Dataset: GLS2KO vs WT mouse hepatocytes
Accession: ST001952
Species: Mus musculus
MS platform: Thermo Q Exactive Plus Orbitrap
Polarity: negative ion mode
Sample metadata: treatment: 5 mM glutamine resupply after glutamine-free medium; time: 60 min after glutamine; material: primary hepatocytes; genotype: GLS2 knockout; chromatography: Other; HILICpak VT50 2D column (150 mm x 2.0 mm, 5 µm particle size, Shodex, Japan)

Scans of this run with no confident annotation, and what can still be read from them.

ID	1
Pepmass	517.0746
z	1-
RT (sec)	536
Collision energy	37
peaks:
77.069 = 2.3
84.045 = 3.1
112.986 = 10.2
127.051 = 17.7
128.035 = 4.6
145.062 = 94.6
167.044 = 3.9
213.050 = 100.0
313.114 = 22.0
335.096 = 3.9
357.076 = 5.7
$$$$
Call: No formula scored well. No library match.

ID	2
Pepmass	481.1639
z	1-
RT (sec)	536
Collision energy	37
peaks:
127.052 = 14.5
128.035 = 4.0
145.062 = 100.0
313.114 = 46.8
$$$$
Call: Reads as magnesium adduct ion (MgC15H29N4O12-).

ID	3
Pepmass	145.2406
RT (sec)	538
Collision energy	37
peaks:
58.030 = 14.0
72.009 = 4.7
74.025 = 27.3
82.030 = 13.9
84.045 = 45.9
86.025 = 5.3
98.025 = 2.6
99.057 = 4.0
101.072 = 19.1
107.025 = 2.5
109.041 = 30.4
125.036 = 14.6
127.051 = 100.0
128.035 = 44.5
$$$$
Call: No formula scored well. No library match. The spectrum may be mixed.

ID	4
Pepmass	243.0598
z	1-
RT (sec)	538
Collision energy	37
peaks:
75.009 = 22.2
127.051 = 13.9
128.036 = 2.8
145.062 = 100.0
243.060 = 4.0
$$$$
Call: No formula scored well. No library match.

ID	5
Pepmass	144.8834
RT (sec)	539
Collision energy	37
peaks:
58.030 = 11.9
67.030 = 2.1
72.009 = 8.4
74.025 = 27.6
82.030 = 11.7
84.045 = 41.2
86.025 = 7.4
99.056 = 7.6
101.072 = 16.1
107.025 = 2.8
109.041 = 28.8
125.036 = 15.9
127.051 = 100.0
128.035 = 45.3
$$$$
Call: No formula scored well. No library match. The spectrum may be mixed.

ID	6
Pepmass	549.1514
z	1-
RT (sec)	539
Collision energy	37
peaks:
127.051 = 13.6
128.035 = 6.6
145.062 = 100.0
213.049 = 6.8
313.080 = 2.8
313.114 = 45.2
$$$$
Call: Ranked ion formulas (unconfirmed): C28H25N2O10-, score 0.53. Top candidate: [M-H]- of C28H26N2O10. Assuming C28H25N2O10-: fragment formulas: 145.062 C5H9N2O3-, 128.035 C5H6NO3-, 127.051 C5H7N2O2-. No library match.

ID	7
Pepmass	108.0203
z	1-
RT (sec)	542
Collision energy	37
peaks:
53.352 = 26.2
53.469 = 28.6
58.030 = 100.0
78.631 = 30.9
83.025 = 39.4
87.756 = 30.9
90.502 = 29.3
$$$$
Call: The ion is C4H2N3O-. A better scan would help confirm this. Some main peaks are unassigned, so the spectrum may be mixed.

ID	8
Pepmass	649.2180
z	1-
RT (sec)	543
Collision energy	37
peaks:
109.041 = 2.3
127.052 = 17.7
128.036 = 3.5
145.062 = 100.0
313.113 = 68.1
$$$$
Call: No formula scored well. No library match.

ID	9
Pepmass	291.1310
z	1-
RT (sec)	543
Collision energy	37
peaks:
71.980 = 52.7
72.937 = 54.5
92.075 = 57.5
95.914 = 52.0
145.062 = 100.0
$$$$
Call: The ion is C10H19N4O6-. This ion alone may not settle the call. Some main peaks are unassigned, so the spectrum may be mixed.

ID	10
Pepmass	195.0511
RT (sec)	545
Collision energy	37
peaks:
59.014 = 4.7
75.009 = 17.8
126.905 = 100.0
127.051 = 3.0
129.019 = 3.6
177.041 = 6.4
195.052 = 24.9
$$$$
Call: The ion is C6H11O7-. Some main peaks are unassigned, so the spectrum may be mixed. The spectrum may be mixed.

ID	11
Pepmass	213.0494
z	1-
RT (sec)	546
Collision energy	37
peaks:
84.046 = 3.0
109.041 = 3.8
125.036 = 2.4
127.051 = 17.8 [C5H7N2O2- (loss of CH3NaO3)]
128.035 = 6.4 [C5H6NO3- (loss of CH4NNaO2)]
145.062 = 100.0 [C5H9N2O3- (loss of CHNaO2)]
$$$$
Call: Likely Glutamine, NC(=O)CCC(N)C(=O)O (C5H10N2O3, [M-H+HCOONa]-). Class: Carboxylic acids and derivatives. This ion alone may not settle the call.

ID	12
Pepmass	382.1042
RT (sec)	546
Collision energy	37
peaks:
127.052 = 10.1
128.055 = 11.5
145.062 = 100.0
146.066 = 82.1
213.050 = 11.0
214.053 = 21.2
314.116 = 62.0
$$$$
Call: No formula scored well. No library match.

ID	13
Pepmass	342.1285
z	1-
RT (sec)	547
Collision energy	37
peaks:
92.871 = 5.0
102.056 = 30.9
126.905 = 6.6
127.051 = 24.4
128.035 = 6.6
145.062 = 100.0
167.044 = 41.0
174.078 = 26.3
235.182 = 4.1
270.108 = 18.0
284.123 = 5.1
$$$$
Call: No formula scored well. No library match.

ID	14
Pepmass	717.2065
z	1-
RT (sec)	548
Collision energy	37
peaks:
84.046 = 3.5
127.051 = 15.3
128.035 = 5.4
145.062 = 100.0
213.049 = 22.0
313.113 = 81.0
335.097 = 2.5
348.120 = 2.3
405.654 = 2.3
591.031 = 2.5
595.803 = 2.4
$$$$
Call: No formula scored well. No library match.

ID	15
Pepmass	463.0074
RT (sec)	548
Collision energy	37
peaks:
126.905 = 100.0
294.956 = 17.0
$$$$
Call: Likely inorganic or metal-containing ion.

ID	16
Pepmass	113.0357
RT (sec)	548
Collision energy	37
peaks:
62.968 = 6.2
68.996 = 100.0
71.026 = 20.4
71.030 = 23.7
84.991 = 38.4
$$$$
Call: Best ion formula, uncertain: C4H5N2O2-. Some main peaks are unassigned, so the spectrum may be mixed. The spectrum may be mixed.

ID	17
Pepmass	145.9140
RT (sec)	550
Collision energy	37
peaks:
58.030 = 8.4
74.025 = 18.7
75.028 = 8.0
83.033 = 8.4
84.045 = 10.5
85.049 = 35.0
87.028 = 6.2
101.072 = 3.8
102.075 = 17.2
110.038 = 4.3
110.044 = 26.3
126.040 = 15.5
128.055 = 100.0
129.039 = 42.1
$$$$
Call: No formula scored well. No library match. The spectrum may be mixed.

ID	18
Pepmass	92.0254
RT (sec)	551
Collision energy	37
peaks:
64.007 = 2.0
65.014 = 100.0 [C3HN2- (loss of HCN)]
92.025 = 15.0 [C4H2N3- precursor]
$$$$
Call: C4H2N3-; most likely C4H3N3 as [M-H]-. No structure assigned. Class: Organonitrogen compounds.
Structure candidates for C4H3N3 [M-H]-, most likely first: 0.29 2-(aminomethylidene)propanedinitrile, N#CC(C#N)=CN; 0.05 2-aminobut-2-enedinitrile, N#CC=C(N)C#N; 0.04 1H-pyrazole-4-carbonitrile, N#Cc1cn[nH]c1; 0.62 other

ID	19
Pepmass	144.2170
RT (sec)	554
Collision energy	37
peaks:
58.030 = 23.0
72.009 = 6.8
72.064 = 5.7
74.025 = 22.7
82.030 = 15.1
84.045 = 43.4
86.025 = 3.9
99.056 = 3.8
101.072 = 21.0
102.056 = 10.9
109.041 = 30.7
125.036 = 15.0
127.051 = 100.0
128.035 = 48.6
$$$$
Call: No formula scored well. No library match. The spectrum may be mixed.

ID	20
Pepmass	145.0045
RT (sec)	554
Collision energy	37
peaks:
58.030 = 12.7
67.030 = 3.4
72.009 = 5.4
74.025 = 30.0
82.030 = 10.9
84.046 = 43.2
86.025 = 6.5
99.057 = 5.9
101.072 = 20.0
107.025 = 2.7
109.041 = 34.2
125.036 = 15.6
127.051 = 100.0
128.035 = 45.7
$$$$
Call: No formula scored well. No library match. The spectrum may be mixed.

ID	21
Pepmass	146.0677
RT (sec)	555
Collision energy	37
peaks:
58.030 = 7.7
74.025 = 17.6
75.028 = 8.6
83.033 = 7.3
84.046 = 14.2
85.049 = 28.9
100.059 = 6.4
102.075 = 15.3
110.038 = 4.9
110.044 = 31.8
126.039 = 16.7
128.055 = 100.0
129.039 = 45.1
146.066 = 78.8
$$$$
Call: No formula scored well. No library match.

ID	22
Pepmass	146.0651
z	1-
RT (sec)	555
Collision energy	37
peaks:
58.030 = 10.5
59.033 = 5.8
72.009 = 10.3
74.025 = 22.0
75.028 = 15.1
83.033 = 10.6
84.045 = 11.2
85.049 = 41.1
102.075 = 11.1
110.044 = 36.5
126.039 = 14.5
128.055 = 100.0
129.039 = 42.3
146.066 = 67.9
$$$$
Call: The ion is C5H9N2O3-. The selected precursor is its M+1 isotope peak.

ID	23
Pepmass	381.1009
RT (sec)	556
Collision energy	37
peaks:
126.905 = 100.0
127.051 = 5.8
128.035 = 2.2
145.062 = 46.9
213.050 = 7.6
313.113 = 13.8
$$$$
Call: No formula scored well. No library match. The spectrum may be mixed.

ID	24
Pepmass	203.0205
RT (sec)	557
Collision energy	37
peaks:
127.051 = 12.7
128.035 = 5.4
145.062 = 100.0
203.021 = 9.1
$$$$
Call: No formula scored well. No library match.

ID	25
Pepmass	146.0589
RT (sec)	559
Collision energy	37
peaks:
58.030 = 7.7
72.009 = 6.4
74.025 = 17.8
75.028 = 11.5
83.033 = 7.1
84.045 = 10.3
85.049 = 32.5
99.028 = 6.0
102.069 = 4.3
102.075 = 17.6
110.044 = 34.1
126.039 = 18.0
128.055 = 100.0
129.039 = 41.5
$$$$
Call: No formula scored well. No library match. The spectrum may be mixed.

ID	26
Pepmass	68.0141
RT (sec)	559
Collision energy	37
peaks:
50.003 = 90.4 [C3N- (loss of H2O)]
65.999 = 3.0
68.014 = 100.0 [C3H2NO- precursor]
$$$$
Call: The ion is C3H2NO-. This ion alone may not settle the call.

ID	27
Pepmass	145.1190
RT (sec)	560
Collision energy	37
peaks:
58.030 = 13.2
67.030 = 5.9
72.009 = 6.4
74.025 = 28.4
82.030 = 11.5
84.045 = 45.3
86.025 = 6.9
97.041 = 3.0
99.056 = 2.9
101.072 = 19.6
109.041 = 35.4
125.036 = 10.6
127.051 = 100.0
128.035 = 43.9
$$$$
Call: No formula scored well. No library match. The spectrum may be mixed.

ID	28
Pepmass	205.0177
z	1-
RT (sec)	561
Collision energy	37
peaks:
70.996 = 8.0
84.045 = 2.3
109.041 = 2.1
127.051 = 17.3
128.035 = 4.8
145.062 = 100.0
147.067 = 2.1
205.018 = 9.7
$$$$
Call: No formula scored well. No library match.

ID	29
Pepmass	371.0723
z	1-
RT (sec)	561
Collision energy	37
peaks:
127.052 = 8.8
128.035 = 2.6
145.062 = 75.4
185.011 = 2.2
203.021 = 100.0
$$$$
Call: No formula scored well. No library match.
